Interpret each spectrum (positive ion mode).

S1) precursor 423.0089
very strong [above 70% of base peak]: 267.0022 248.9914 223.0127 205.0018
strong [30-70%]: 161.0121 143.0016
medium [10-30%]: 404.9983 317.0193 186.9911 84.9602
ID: Reads as metal adduct ion. It comes off at 2.0 min.

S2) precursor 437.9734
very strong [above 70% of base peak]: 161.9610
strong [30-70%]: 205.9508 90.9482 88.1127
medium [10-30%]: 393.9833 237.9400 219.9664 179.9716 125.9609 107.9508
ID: Reads as inorganic or metal-containing ion. It comes off at 2.0 min.

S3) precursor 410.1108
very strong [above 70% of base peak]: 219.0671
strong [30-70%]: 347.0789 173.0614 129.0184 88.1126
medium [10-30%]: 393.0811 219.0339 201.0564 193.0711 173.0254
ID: Fragments with one fitting formula: 129.0184 C5H5O4+, 88.1126 C5H14N+. It comes off at 2.0 min.

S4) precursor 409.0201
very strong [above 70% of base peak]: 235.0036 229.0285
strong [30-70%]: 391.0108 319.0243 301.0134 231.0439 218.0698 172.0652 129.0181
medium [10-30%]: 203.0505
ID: Reads as metal adduct ion. It comes off at 2.0 min.

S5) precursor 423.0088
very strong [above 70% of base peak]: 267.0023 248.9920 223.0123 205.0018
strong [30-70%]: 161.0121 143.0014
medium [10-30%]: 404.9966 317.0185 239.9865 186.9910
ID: Reads as metal adduct ion. It comes off at 2.0 min.

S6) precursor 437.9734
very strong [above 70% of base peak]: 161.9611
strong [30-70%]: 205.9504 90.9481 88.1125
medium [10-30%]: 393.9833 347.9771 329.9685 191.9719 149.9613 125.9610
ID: Reads as inorganic or metal-containing ion. It comes off at 2.0 min.

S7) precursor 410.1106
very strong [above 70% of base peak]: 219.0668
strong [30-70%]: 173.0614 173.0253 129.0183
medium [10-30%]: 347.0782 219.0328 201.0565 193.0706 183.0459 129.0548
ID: Fragments with one fitting formula: 129.0548 C6H9O3+. It comes off at 2.0 min.

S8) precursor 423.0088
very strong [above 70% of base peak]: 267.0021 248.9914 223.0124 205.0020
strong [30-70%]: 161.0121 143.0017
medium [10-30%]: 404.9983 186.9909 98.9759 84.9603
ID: Reads as metal adduct ion. It comes off at 2.0 min.

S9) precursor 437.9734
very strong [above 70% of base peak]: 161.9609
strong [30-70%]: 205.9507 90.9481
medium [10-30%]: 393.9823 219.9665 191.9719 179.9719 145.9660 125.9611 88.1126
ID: Reads as inorganic or metal-containing ion. It comes off at 2.0 min.

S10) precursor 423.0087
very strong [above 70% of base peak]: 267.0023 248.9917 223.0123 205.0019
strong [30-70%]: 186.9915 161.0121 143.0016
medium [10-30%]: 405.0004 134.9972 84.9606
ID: Reads as metal adduct ion. It comes off at 2.1 min.

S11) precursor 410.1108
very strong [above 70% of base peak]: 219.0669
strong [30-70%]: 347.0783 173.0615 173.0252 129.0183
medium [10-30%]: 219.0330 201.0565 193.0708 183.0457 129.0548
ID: Fragments with one fitting formula: 129.0548 C6H9O3+. It comes off at 2.1 min.

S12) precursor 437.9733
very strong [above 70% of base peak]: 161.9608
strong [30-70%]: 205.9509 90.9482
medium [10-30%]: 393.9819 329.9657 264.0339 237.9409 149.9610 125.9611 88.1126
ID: Reads as inorganic or metal-containing ion. It comes off at 2.1 min.

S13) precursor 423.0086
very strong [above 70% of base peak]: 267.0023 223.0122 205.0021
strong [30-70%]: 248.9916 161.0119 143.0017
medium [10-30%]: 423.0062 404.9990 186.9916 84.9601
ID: Reads as metal adduct ion. It comes off at 2.1 min.

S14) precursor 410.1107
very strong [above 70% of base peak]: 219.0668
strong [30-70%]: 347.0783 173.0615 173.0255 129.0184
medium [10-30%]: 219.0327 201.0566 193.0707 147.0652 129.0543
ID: Fragments with one fitting formula: 129.0184 C5H5O4+. It comes off at 2.1 min.

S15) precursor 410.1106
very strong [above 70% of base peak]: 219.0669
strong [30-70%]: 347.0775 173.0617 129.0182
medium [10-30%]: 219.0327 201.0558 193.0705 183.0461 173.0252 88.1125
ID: Fragments with one fitting formula: 88.1125 C5H14N+. It comes off at 2.1 min.

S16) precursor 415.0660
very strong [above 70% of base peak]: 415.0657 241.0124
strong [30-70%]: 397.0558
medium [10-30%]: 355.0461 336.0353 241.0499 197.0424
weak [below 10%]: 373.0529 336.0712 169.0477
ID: Precursor loses H2O to 397.0558, C2H4O2 to 355.0461. It comes off at 2.1 min.

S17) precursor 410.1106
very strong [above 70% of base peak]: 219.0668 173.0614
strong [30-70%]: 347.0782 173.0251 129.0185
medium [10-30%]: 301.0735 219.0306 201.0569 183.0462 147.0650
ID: Fragments with one fitting formula: 129.0185 C5H5O4+. It comes off at 2.1 min.

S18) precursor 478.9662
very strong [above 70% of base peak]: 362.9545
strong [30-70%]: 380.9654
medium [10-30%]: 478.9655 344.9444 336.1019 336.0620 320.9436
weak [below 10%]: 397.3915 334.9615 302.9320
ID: Reads as inorganic or metal-containing ion. It comes off at 2.1 min.

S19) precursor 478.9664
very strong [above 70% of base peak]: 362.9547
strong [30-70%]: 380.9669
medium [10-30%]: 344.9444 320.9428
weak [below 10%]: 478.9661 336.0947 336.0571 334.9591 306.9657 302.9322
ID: Reads as inorganic or metal-containing ion. It comes off at 2.1 min.

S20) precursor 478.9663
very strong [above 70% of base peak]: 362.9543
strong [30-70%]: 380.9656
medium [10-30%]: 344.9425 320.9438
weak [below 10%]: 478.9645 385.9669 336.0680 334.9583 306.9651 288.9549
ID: Reads as inorganic or metal-containing ion. It comes off at 2.1 min.

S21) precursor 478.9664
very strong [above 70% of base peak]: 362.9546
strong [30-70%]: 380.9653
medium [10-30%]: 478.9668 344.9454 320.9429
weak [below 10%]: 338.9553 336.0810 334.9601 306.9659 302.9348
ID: Reads as inorganic or metal-containing ion. It comes off at 2.2 min.

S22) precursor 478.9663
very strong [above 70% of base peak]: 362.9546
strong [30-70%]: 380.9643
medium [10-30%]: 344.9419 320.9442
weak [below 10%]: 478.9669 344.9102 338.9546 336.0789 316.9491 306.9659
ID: Reads as inorganic or metal-containing ion. It comes off at 2.2 min.

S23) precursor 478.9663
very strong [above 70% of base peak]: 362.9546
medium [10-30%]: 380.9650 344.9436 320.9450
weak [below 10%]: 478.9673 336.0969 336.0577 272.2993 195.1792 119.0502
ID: Reads as inorganic or metal-containing ion. It comes off at 2.2 min.

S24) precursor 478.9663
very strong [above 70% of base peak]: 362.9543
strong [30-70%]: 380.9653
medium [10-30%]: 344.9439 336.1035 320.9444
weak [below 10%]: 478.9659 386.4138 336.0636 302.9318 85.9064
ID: Reads as inorganic or metal-containing ion. It comes off at 2.2 min.

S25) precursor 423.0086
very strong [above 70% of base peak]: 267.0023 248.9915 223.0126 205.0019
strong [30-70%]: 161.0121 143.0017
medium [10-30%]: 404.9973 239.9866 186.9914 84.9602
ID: Reads as metal adduct ion. It comes off at 2.2 min.

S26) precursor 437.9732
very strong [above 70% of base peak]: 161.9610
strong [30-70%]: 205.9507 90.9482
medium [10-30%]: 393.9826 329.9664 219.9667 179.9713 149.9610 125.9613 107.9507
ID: Reads as inorganic or metal-containing ion. It comes off at 2.2 min.

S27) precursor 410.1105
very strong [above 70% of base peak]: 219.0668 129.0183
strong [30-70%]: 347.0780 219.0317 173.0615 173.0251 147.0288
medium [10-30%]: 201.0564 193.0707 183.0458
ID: Unassigned. It comes off at 2.2 min.

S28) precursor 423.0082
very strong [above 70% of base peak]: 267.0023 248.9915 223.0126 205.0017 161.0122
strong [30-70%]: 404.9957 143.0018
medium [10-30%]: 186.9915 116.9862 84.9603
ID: Reads as metal adduct ion. It comes off at 2.3 min.

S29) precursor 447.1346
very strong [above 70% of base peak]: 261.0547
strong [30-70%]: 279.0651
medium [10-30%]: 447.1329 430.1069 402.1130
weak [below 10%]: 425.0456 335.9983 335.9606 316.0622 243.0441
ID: Precursor loses CH3NO to 402.1130. Formula candidates: C20H23N4O6S+ (63% of fragment height). It comes off at 3.3 min.

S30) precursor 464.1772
very strong [above 70% of base peak]: 302.0998 [C13H18O8+•]
strong [30-70%]: 145.0493 [C6H9O4+] 141.0174 85.0289 [C4H5O2+]
medium [10-30%]: 267.0006 266.9724 163.0600 [C6H11O5+] 127.0396 [C6H7O3+] 91.0930 91.0547 [C7H7+]
ID: C19H30NO12+; most likely C19H26O12 as [M+NH4]+. No structure assigned. It comes off at 3.5 min.

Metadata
Sample origin: Echeveria pulvinata var. leucotricha
Mass spectrometer: Orbitrap Fusion
Setting: botanical garden, adult live plants
Material: leaf
Dataset: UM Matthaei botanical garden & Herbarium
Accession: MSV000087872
